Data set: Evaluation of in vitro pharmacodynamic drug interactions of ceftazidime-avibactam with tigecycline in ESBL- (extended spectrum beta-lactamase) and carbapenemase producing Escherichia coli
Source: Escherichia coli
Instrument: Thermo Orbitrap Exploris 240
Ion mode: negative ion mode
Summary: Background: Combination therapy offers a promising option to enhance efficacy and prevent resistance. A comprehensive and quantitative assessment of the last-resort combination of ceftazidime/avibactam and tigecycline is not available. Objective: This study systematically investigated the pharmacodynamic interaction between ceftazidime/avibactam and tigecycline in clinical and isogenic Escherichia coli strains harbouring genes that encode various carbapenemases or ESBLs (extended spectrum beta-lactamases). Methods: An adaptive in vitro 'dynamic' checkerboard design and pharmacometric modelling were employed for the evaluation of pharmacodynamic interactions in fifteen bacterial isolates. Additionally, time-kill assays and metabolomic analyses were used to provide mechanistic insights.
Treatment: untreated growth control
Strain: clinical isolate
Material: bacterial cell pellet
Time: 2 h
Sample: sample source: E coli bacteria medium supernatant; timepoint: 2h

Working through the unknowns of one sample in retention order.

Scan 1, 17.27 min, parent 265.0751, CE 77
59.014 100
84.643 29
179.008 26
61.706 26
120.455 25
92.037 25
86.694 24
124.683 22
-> Best ion formula, uncertain: C10H17O6S-. A better scan would help confirm this. Much of the strong signal is not assigned to this ion.

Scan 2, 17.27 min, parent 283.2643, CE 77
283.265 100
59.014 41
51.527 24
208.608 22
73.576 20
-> The ion is C18H35O2-. A better scan would help confirm this.

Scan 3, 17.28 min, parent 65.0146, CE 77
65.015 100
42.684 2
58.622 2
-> Best ion formula, uncertain: C3HN2-. A better scan would help confirm this.

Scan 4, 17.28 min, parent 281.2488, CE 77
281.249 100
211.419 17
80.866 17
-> Best ion formula, uncertain: C18H33O2-. A better scan would help confirm this.

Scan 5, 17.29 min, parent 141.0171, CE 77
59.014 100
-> Best ion formula, uncertain: C4H6NaO4-. Another ion of the same compound would help confirm this.
Peak formulas, by exact mass: m/z 59.014 C2H3O2- (C2H3NaO2 lost)

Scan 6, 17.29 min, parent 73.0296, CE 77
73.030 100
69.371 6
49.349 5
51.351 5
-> The ion is C3H5O2-. A better scan would help confirm this.

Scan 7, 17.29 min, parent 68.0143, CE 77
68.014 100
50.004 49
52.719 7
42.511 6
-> Ion C3H2NO-, likely [M-H]- of C3H3NO; structure open. A better scan would help confirm this.
Peak formulas, by exact mass: m/z 50.004 C3N- (H2O lost); m/z 68.014 C3H2NO- precursor

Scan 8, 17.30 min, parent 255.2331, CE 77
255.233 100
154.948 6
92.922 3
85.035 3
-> The ion is C16H31O2-.

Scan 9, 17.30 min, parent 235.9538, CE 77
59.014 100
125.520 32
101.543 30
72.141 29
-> Reads as inorganic or metal-containing ion. A better scan would help confirm this.

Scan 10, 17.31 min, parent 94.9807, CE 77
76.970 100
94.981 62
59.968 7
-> The ion is CH3O3S-. A better scan would help confirm this.
Peak formulas, by exact mass: m/z 76.970 CHO2S- (H2O lost); m/z 94.981 CH3O3S- precursor
Chance of each structure for CH4O3S [M-H]-: 0.26 Methanesulfonic acid, CS(=O)(=O)O; 0.06 C=S(=O)(O)O; 0.03 hydroxymethanesulfinic acid, O=S(O)CO; 0.65 something else

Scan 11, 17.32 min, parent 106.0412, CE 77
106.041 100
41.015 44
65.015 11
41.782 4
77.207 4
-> Ion C5H4N3-, likely [M-H]- of C5H5N3; structure open.
Peak formulas, by exact mass: m/z 65.015 C3HN2- (C2H3N lost); m/z 106.041 C5H4N3- precursor
Chance of each structure for C5H5N3 [M-H]-: 0.10 5-ethynyl-1H-imidazol-2-amine, C#Cc1cnc(N)[nH]1; 0.04 CC(CC#N)=NC#N (in silico); 0.86 something else

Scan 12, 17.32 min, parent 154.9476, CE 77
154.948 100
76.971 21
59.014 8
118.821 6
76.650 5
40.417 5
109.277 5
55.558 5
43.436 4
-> The ion is C2H3O4S2-. A better scan would help confirm this. The spectrum may be mixed.

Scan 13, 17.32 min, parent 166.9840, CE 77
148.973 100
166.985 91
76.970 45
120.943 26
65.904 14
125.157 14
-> Best ion formula, uncertain: C4H7O3S2-.
Peak formulas, by exact mass: m/z 76.970 CHO2S- (C3H6OS lost); m/z 120.943 C2HO2S2- (C2H6O lost); m/z 148.973 C4H5O2S2- (H2O lost); m/z 166.985 C4H7O3S2- precursor
Chance of each structure for C4H8O3S2 [M-H]-: 0.10 2,3-bis(sulfanyl)oxolane-2,4-diol, OC1COC(O)(S)C1S; 0.90 something else

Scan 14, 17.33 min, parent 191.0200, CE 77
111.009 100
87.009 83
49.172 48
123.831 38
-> Tentatively Citric acid, O=C(O)CC(O)(CC(=O)O)C(=O)O or a related isomer (C6H8O7, [M-H]-).
Peak formulas, by exact mass: m/z 87.009 C3H3O3-; m/z 111.009 C5H3O3- (CH4O4 lost)
Chance of each structure for C6H8O7 [M-H]-: 0.39 Citric acid, O=C(O)CC(O)(CC(=O)O)C(=O)O; 0.12 Glucaro-1,4-lactone, O=C1OC(C(O)C(=O)O)C(O)C1O; 0.10 2,3,4,5-tetrahydroxy-3,6-dihydro-2H-pyran-6-carboxylic acid, O=C(O)C1OC(O)C(O)C(O)=C1O; 0.39 something else

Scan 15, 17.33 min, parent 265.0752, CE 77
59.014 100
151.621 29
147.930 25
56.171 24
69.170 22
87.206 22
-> Best ion formula, uncertain: C10H17O6S-. A better scan would help confirm this. Much of the strong signal is not assigned to this ion.

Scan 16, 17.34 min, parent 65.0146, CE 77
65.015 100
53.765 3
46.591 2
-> Best ion formula, uncertain: C3HN2-. A better scan would help confirm this.
